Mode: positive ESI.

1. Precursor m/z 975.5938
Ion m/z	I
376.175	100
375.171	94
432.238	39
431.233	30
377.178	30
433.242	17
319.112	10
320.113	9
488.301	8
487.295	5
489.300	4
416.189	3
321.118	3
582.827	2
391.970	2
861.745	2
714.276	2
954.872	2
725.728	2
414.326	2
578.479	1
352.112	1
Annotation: Tentative composition C58H87O8P2+. What was isolated is the M+2 isotope of that ion. Retention time: 11.5 min.

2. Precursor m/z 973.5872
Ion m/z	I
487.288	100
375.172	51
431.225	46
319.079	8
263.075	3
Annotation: Tentative composition C58H87O8P2+. A better scan would help confirm this. Confidence 0.82. Retention time: 11.4 min.
Candidates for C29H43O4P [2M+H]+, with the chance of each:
  CC(C)(C)c1cc2c(c(C(C)(C)C)c1)OP(=O)(O)Oc1c(cc(C(C)(C)C)cc1C(C)(C)C)C2 (0.30)
  none of these (0.70)
Assigned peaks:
  375.172 = C21H28O4P+

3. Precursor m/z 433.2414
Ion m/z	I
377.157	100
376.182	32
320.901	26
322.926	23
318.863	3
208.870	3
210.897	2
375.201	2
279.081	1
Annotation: Tentative composition C28H34ClN2+. A better scan would help confirm this. Some main peaks are unassigned, so the spectrum may be mixed. Retention time: 12.0 min.

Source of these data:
Sample origin: Homo sapiens
Acquired on: LTQ Orbitrap Velos
Method: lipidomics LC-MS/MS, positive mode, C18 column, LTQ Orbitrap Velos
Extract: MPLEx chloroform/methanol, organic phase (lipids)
Time: 24 h
Treatment: mock infection
Strain: Calu-3
Material: cultured lung cells, lipid extract
Project: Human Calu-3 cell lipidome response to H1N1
Keywords: omics, lipidomics, H7N9
MassIVE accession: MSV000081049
